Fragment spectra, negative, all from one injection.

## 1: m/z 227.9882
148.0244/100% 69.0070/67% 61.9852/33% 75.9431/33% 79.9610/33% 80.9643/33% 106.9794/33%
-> Likely inorganic or metal-containing ion. The spectrum may be mixed. RT 98 s.

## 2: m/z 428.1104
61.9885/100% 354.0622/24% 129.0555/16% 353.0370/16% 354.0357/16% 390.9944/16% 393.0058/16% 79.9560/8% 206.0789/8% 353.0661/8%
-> Formula candidates: C20H18N3O8- 0.10. RT 98 s.

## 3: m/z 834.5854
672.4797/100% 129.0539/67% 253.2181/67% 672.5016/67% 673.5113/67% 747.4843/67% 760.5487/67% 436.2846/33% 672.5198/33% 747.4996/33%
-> Tentative composition C44H85NO11P-. This ion alone may not settle the call. The spectrum may be mixed. RT 98 s.
Fragment ions: 129.0539: C6H9O3-; 253.2181: C16H29O2-; 672.4797: C33H71NO10P- (loss of C11H14O); 747.4843: C39H72O11P- (loss of C5H13N)

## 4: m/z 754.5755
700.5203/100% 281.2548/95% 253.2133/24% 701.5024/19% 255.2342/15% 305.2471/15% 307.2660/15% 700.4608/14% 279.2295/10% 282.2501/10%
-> Tentatively the lipid PE O-38:3 (C43H82NO7P, [M-H]-). The spectrum may be mixed. RT 99 s.

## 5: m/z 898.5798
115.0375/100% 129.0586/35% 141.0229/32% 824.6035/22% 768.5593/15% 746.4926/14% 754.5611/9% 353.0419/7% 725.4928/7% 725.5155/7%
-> Tentative composition C48H85NO12P-. RT 100 s.

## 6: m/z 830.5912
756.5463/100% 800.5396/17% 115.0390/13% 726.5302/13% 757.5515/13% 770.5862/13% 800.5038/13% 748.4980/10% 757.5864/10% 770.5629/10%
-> Tentatively CCCCCCCCC=CCCCCCCCC(=O)OCC(COP(=O)(O)OCCN(C)C)OC(=O)CCCCCCCC=CCCCCCCCC or a related isomer (C43H82NO8P, [M+CH3COO]-). RT 100 s.
Fragment ions: 115.0390: C5H7O3-; 756.5463: C42H79NO8P- (loss of C3H6O2); 770.5629: C43H81NO8P- (loss of C2H4O2); 800.5396: C43H79NO10P- (loss of C2H6)

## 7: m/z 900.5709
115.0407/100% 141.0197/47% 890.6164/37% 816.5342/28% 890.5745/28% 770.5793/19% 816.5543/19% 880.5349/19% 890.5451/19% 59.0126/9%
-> Tentative composition C49H84NNaO10P-. This ion alone may not settle the call. RT 101 s.
Fragment ions: 59.0126: C2H3O2-; 115.0407: C5H7O3-; 141.0197: C6H5O4-

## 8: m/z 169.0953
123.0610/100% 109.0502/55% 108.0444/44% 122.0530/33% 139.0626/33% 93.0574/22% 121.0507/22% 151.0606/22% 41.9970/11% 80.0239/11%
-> No annotation. The spectrum may be mixed. RT 102 s.

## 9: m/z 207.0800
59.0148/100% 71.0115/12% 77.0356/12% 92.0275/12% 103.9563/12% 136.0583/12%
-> By mass alone: 59.0148 C2H3O2-. Formula candidates: C7H15N2O3S- 0.52. Top candidate: [M-H]- of C7H16N2O3S. The spectrum may be mixed. RT 102 s.

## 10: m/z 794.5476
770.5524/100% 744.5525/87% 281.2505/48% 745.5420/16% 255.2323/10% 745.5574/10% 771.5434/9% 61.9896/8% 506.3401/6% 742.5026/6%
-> Tentative composition C42H82ClNO8P-. This ion alone may not settle the call. RT 103 s.

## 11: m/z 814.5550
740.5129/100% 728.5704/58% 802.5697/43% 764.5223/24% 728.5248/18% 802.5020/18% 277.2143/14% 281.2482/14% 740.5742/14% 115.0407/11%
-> Tentative composition C44H81NO10P-. The spectrum may be mixed. RT 103 s.

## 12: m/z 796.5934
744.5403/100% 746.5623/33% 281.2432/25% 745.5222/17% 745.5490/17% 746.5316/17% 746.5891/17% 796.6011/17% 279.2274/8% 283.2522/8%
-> Tentative composition C45H83NO8P-. This ion alone may not settle the call. RT 104 s.
Fragment ions: 746.5623: C41H81NO8P- (loss of C4H2)

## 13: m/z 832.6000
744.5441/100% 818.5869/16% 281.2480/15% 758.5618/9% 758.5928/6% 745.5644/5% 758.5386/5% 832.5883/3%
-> Tentative composition C45H87NO10P-. RT 104 s.
Fragment ions: 281.2480: C18H33O2-; 758.5618: C42H81NO8P- (loss of C3H6O2); 818.5869: C44H85NO10P- (loss of CH2)

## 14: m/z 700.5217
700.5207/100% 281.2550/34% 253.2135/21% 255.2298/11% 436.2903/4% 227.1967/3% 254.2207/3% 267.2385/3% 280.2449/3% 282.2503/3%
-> Tentative composition C39H75NO7P-. RT 105 s.

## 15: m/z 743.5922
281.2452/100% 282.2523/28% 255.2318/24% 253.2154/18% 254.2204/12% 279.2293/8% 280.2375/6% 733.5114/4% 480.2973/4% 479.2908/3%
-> Tentative composition C45H79N2O6-. RT 107 s.
Fragment ions: 253.2154: C16H29O2-; 255.2318: C16H31O2-; 281.2452: C18H33O2-

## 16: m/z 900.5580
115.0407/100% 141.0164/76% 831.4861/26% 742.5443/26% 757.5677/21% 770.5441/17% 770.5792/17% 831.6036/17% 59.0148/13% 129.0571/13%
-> Tentative composition C48H84ClNO10P-. This ion alone may not settle the call. RT 108 s.

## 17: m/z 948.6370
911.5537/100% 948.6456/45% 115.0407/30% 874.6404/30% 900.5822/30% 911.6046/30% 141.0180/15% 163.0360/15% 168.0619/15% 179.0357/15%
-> Neutral losses: C2H2O3 to 874.6404. RT 108 s.

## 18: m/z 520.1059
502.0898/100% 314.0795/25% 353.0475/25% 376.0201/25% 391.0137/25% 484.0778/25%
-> Formula candidates: C30H18NO8- 0.13. RT 109 s.

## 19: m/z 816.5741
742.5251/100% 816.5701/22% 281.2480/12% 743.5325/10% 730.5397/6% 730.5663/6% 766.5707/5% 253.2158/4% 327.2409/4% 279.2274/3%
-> Ion formula C44H83NO10P-; adduct and structure open. RT 109 s.

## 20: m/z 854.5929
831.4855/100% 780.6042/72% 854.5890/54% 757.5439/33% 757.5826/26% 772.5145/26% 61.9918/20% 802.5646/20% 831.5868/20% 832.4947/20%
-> Tentative composition C47H85NO10P-. RT 110 s.

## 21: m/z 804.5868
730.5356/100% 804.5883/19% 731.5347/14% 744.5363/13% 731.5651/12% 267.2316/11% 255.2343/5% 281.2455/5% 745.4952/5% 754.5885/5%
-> Tentative composition C47H83NO7P-. This ion alone may not settle the call. RT 112 s.

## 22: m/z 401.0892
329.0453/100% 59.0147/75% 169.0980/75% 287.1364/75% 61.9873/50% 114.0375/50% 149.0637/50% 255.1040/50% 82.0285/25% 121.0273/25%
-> By mass alone: 59.0147 C2H3O2-. The spectrum may be mixed. RT 117 s.

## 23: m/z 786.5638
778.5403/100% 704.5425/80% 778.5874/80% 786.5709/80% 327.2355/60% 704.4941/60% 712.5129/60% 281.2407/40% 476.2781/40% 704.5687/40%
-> Tentative composition C43H81NO9P-. RT 117 s.

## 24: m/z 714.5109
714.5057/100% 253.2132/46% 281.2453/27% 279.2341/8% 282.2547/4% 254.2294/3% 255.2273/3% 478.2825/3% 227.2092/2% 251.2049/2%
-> Tentative composition C39H73NO8P-. A better scan would help confirm this. RT 118 s.

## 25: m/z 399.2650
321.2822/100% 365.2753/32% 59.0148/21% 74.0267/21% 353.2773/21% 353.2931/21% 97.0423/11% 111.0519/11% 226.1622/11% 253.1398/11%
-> Neutral losses: H2S to 365.2753. By mass alone: 59.0148 C2H3O2-. RT 121 s.

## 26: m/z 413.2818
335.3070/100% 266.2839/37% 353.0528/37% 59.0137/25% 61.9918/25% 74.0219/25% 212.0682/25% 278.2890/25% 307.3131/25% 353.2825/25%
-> By mass alone: 59.0137 C2H3O2-. RT 121 s.

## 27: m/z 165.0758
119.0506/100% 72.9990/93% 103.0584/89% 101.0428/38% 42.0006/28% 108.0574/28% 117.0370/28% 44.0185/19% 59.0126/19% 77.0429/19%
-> By mass alone: 59.0126 C2H3O2-. RT 123 s.

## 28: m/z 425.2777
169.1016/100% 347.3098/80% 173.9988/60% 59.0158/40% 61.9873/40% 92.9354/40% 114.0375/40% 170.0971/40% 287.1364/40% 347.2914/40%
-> By mass alone: 170.0971 C12H12N-, 169.1016 C13H13-. RT 123 s.

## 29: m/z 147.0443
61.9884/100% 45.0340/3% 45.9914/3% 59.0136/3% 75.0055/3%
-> Tentative composition C9H7O2-. A better scan would help confirm this. Much of the strong signal is not assigned to this ion. RT 125 s.

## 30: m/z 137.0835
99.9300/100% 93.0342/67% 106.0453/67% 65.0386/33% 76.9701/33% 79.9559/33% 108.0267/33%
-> Tentative composition C6H9N4-. Much of the strong signal is not assigned to this ion. RT 127 s.

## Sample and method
Sample origin: Homo sapiens
Mass spectrometer: ABI Sciex 6600 TripleTOF
Run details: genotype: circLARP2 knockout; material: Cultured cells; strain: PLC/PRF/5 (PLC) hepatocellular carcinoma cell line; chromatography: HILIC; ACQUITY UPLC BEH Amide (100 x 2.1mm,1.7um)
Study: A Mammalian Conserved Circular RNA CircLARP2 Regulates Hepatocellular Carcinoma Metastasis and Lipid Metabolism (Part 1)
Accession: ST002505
